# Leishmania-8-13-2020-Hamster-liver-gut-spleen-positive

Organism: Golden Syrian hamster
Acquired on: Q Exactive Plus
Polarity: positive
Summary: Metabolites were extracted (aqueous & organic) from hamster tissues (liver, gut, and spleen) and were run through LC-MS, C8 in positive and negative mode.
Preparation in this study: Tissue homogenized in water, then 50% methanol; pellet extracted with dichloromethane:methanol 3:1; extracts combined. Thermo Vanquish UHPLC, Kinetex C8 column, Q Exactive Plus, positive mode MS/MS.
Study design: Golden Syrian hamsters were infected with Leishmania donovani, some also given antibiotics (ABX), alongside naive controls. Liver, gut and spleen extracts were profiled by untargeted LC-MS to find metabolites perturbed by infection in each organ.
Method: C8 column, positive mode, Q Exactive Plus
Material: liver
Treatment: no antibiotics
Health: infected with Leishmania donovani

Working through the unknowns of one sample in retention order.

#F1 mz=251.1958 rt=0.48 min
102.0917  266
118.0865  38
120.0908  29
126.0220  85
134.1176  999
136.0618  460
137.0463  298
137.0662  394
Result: By mass alone: 134.1176 C6H16NO2+, 102.0917 C5H12NO+.

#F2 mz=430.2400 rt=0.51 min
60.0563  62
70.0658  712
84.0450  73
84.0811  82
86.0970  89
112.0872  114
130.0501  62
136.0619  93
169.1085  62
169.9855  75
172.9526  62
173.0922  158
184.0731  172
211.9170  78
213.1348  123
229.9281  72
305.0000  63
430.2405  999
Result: Formula candidates: C17H32N7O6+ (score 0.11, explains 76%). By mass alone: 173.0922 C7H13N2O3+, 169.1085 C7H13N4O+, 130.0501 C5H8NO3+, 112.0872 C5H10N3+, 86.0970 C5H12N+, 84.0811 C5H10N+, 84.0450 C4H6NO+, 70.0658 C4H8N+.

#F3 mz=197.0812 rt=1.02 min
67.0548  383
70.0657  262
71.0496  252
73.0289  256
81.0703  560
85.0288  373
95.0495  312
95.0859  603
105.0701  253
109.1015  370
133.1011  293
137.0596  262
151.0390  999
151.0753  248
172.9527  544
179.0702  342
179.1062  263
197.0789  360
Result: Mass differences fit C2H6O to 151.0390. By mass alone: 109.1015 C8H13+, 105.0701 C8H9+, 95.0859 C7H11+, 95.0495 C6H7O+, 85.0288 C4H5O2+, 81.0703 C6H9+, 73.0289 C3H5O2+, 71.0496 C4H7O+, 67.0548 C5H7+.

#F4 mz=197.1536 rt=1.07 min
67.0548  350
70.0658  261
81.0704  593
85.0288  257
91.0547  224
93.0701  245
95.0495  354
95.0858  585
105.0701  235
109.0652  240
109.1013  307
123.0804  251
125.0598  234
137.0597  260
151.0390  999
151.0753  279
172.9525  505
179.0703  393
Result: By mass alone: 109.1013 C8H13+, 109.0652 C7H9O+, 95.0858 C7H11+, 95.0495 C6H7O+, 93.0701 C7H9+, 85.0288 C4H5O2+, 81.0704 C6H9+, 67.0548 C5H7+.

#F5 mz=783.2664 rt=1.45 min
65.0393  45 C5H5+
84.0448  142 C4H6NO+
92.0498  83 C6H6N+
102.0553  67 C4H8NO2+
120.0445  999 C7H6NO+
122.0604  58 C7H8NO+
130.0501  88 C5H8NO3+
148.0606  80 C5H10NO4+
150.0551  45 C8H8NO2+
168.0657  144 C8H10NO3+
195.0766  103 C9H11N2O3+
196.0607  61 C9H10NO4+
214.0707  46 C9H12NO5+
241.0816  174
259.0920  66
472.1514  48
517.1754  70
646.2192  93 C25H36N5O15+
Result: C32H43N6O17+; most likely C32H42N6O17 as [M+H]+. No structure assigned.
Structure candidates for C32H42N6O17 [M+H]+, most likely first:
Nc1ccc(C(=O)NC(CCC(=O)NC(CCC(=O)NC(CCC(=O)NC(CCC(=O)NC(CCC(=O)O)C(=O)O)C(=O)O)C(=O)O)C(=O)O)C(=O)O)cc1 (in silico) 21%
none of these 79%

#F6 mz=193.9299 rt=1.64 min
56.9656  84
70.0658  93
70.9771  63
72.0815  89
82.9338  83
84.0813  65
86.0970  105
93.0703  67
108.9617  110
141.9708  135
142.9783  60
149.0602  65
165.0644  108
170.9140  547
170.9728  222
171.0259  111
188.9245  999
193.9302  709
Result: Unknown.

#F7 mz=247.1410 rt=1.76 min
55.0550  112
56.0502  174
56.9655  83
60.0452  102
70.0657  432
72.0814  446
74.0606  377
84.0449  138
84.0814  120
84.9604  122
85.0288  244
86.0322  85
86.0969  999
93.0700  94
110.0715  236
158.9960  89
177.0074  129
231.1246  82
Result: By mass alone: 110.0715 C5H8N3+, 93.0700 C7H9+, 86.0969 C5H12N+, 85.0288 C4H5O2+, 84.0814 C5H10N+, 84.0449 C4H6NO+, 74.0606 C3H8NO+, 72.0814 C4H10N+, 70.0657 C4H8N+, 60.0452 C2H6NO+, 56.0502 C3H6N+, 55.0550 C4H7+.

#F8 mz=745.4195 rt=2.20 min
60.0451  45 C2H6NO+
69.0705  60 C5H9+
70.0657  493 C4H8N+
72.0814  105 C4H10N+
84.0448  83 C4H6NO+
84.0813  117 C5H10N+
86.0969  999 C5H12N+
102.0553  41 C4H8NO2+
112.0872  126 C5H10N3+
115.0868  118 C5H11N2O+
129.1023  81 C6H13N2O+
130.0500  57 C5H8NO3+
147.0764  54 C5H11N2O3+
211.1554  73 C10H19N4O+
225.1231  73 C11H17N2O3+
253.1656  172
399.2346  44
745.4200  353 C31H57N10O11+ (precursor)
Result: Tentative composition C31H57N10O11+.

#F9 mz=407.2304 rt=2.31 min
70.0657  192 C4H8N+
83.0609  431 C4H7N2+
84.0449  380 C4H6NO+
84.0813  126 C5H10N+
86.0969  710 C5H12N+
101.0713  93 C4H9N2O+
120.0809  999 C8H10N+
129.1023  63 C6H13N2O+
132.1019  491 C6H14NO2+
186.0914  204 C12H12NO+
230.1285  317 C13H16N3O+
231.1126  291 C13H15N2O2+
248.1388  116 C13H18N3O2+
258.1233  115 C14H16N3O2+
259.1071  72 C14H15N2O3+
276.1339  99 C14H18N3O3+
389.2182  383 C20H29N4O4+
407.2258  69 C20H31N4O5+ (precursor)
Result: Tentatively Gln-Leu-Phe, CC(C)CC(NC(=O)C(N)CCC(N)=O)C(=O)NC(Cc1ccccc1)C(=O)O or a related isomer (C20H30N4O5, [M+H]+). Class: Polypeptides.
Structure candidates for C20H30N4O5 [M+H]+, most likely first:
Gln-Leu-Phe, CC(C)CC(NC(=O)C(N)CCC(N)=O)C(=O)NC(Cc1ccccc1)C(=O)O 21%
Gln-Ile-Phe, CCC(C)C(NC(=O)C(N)CCC(N)=O)C(=O)NC(Cc1ccccc1)C(=O)O 7%
none of these 72%

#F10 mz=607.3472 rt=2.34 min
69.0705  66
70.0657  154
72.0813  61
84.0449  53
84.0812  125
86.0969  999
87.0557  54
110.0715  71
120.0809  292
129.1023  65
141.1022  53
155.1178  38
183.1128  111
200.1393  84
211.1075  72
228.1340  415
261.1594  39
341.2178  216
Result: Formula candidates: C34H47N4O6+ (score 0.12, explains 95%). By mass alone: 120.0809 C8H10N+, 110.0715 C5H8N3+, 87.0557 C3H7N2O+, 86.0969 C5H12N+, 84.0812 C5H10N+, 84.0449 C4H6NO+, 72.0813 C4H10N+, 70.0657 C4H8N+, 69.0705 C5H9+.

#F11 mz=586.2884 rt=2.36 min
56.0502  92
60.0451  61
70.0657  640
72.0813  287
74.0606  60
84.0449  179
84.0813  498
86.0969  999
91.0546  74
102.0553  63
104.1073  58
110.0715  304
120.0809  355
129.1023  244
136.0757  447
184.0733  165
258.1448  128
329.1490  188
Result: By mass alone: 120.0809 C8H10N+, 110.0715 C5H8N3+, 104.1073 C5H14NO+, 102.0553 C4H8NO2+, 91.0546 C7H7+, 86.0969 C5H12N+, 84.0813 C5H10N+, 84.0449 C4H6NO+, 74.0606 C3H8NO+, 72.0813 C4H10N+, 70.0657 C4H8N+, 60.0451 C2H6NO+, 56.0502 C3H6N+.

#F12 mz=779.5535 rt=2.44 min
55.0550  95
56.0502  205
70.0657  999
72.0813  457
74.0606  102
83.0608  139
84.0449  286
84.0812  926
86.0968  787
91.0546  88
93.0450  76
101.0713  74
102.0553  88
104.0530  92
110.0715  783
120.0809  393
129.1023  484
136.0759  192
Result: By mass alone: 120.0809 C8H10N+, 110.0715 C5H8N3+, 102.0553 C4H8NO2+, 101.0713 C4H9N2O+, 93.0450 C5H5N2+, 91.0546 C7H7+, 86.0968 C5H12N+, 84.0812 C5H10N+, 84.0449 C4H6NO+, 83.0608 C4H7N2+, 74.0606 C3H8NO+, 72.0813 C4H10N+, 70.0657 C4H8N+, 56.0502 C3H6N+, 55.0550 C4H7+.

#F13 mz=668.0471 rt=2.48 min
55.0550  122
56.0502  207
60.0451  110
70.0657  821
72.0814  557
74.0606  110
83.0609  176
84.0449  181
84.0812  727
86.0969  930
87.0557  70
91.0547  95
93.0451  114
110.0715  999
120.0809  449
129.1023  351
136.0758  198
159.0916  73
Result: By mass alone: 159.0916 C10H11N2+, 120.0809 C8H10N+, 110.0715 C5H8N3+, 93.0451 C5H5N2+, 91.0547 C7H7+, 87.0557 C3H7N2O+, 86.0969 C5H12N+, 84.0812 C5H10N+, 84.0449 C4H6NO+, 83.0609 C4H7N2+, 74.0606 C3H8NO+, 72.0814 C4H10N+, 70.0657 C4H8N+, 60.0451 C2H6NO+, 56.0502 C3H6N+, 55.0550 C4H7+.

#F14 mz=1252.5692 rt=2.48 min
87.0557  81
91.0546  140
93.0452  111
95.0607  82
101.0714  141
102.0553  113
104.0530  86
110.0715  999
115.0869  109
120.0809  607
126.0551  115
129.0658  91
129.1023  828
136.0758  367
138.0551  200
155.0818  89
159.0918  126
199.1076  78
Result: By mass alone: 159.0918 C10H11N2+, 129.0658 C5H9N2O2+, 120.0809 C8H10N+, 115.0869 C5H11N2O+, 110.0715 C5H8N3+, 102.0553 C4H8NO2+, 101.0714 C4H9N2O+, 95.0607 C5H7N2+, 93.0452 C5H5N2+, 91.0546 C7H7+, 87.0557 C3H7N2O+.

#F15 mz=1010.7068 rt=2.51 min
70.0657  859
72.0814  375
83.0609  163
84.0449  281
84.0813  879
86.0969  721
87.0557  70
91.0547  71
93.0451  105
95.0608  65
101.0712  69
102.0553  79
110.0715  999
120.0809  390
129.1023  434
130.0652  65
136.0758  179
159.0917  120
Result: By mass alone: 159.0917 C10H11N2+, 130.0652 C9H8N+, 120.0809 C8H10N+, 110.0715 C5H8N3+, 102.0553 C4H8NO2+, 101.0712 C4H9N2O+, 95.0608 C5H7N2+, 93.0451 C5H5N2+, 91.0547 C7H7+, 87.0557 C3H7N2O+, 86.0969 C5H12N+, 84.0813 C5H10N+, 84.0449 C4H6NO+, 83.0609 C4H7N2+, 72.0814 C4H10N+, 70.0657 C4H8N+.

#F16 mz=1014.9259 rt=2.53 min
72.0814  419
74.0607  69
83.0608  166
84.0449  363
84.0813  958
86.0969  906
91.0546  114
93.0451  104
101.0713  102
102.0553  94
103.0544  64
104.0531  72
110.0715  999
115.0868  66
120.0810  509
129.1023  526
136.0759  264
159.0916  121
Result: By mass alone: 159.0916 C10H11N2+, 120.0810 C8H10N+, 115.0868 C5H11N2O+, 110.0715 C5H8N3+, 103.0544 C8H7+, 102.0553 C4H8NO2+, 101.0713 C4H9N2O+, 93.0451 C5H5N2+, 91.0546 C7H7+, 86.0969 C5H12N+, 84.0813 C5H10N+, 84.0449 C4H6NO+, 83.0608 C4H7N2+, 74.0607 C3H8NO+, 72.0814 C4H10N+.

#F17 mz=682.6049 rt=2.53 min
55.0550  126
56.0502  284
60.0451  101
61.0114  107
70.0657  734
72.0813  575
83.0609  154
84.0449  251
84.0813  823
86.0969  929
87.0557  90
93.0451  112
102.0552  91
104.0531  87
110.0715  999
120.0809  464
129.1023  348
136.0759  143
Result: By mass alone: 120.0809 C8H10N+, 110.0715 C5H8N3+, 102.0552 C4H8NO2+, 93.0451 C5H5N2+, 87.0557 C3H7N2O+, 86.0969 C5H12N+, 84.0813 C5H10N+, 84.0449 C4H6NO+, 83.0609 C4H7N2+, 72.0813 C4H10N+, 70.0657 C4H8N+, 60.0451 C2H6NO+, 56.0502 C3H6N+, 55.0550 C4H7+.

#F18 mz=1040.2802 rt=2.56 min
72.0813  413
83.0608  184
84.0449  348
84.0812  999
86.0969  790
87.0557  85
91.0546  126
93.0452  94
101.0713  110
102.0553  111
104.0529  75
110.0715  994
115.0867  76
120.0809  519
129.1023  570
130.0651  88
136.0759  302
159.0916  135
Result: By mass alone: 159.0916 C10H11N2+, 130.0651 C9H8N+, 120.0809 C8H10N+, 115.0867 C5H11N2O+, 110.0715 C5H8N3+, 102.0553 C4H8NO2+, 101.0713 C4H9N2O+, 93.0452 C5H5N2+, 91.0546 C7H7+, 87.0557 C3H7N2O+, 86.0969 C5H12N+, 84.0812 C5H10N+, 84.0449 C4H6NO+, 83.0608 C4H7N2+, 72.0813 C4H10N+.

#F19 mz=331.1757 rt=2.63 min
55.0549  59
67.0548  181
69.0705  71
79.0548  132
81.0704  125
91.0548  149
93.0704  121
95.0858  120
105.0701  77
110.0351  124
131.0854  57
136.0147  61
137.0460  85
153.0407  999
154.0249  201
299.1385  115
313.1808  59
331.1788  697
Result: Formula candidates: C17H23N4O3+ (score 0.47, explains 96%). By mass alone: 131.0854 C10H11+, 110.0351 C4H4N3O+, 105.0701 C8H9+, 95.0858 C7H11+, 93.0704 C7H9+, 91.0548 C7H7+, 81.0704 C6H9+, 79.0548 C6H7+, 69.0705 C5H9+, 67.0548 C5H7+, 55.0549 C4H7+.

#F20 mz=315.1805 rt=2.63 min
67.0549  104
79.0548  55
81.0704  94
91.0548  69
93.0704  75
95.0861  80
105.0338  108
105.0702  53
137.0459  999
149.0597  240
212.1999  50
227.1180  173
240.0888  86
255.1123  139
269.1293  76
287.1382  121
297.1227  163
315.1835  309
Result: Formula candidates: C17H23N4O2+ (score 0.44, explains 85%). By mass alone: 105.0702 C8H9+, 95.0861 C7H11+, 93.0704 C7H9+, 91.0548 C7H7+, 81.0704 C6H9+, 79.0548 C6H7+, 67.0549 C5H7+.

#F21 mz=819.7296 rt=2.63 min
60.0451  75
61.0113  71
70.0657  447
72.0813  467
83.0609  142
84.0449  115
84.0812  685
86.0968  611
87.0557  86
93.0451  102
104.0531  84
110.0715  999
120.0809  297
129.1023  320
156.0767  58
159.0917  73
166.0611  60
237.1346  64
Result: By mass alone: 159.0917 C10H11N2+, 156.0767 C6H10N3O2+, 120.0809 C8H10N+, 110.0715 C5H8N3+, 93.0451 C5H5N2+, 87.0557 C3H7N2O+, 86.0968 C5H12N+, 84.0812 C5H10N+, 84.0449 C4H6NO+, 83.0609 C4H7N2+, 72.0813 C4H10N+, 70.0657 C4H8N+, 60.0451 C2H6NO+.

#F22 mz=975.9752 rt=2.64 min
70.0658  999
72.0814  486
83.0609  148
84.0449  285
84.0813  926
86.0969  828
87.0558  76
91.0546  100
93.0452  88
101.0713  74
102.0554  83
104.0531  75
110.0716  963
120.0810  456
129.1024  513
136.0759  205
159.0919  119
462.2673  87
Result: By mass alone: 159.0919 C10H11N2+, 120.0810 C8H10N+, 110.0716 C5H8N3+, 102.0554 C4H8NO2+, 101.0713 C4H9N2O+, 93.0452 C5H5N2+, 91.0546 C7H7+, 87.0558 C3H7N2O+, 86.0969 C5H12N+, 84.0813 C5H10N+, 84.0449 C4H6NO+, 83.0609 C4H7N2+, 72.0814 C4H10N+, 70.0658 C4H8N+.

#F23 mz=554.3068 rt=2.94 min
55.0186  46 C3H3O+
57.0342  60 C3H5O+
57.0706  216 C4H9+
67.0548  78 C5H7+
69.0705  50 C5H9+
71.0861  156 C5H11+
73.0289  56 C3H5O2+
81.0704  95 C6H9+
83.0860  53 C6H11+
85.1018  86 C6H13+
91.0545  40 C7H7+
95.0859  111 C7H11+
101.0237  179 C4H5O3+
109.1014  58 C8H13+
142.0264  299 C2H9NO4P+
175.0601  109 C7H11O5+
313.2731  138 C19H37O3+
413.2899  999 C23H41O6+
Result: Likely the lipid PE 20:1;O2 (C25H48NO10P, [M+H]+).

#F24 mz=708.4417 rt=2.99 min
57.0706  22
60.0815  65 C3H10N+
71.0735  32
86.0969  319 C5H12N+
89.0602  22
98.9845  31
104.1073  22
124.9999  201 C2H6O4P+
184.0733  999 C5H15NO4P+
658.4072  75 C34H61NO9P+
Result: Tentative composition C35H67NO11P+.

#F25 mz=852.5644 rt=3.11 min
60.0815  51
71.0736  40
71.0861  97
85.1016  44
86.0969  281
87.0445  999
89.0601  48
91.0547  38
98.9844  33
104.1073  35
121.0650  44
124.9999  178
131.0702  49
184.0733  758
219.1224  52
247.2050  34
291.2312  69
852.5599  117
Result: By mass alone: 87.0445 C4H7O2+, 86.0969 C5H12N+, 71.0861 C5H11+, 60.0815 C3H10N+.
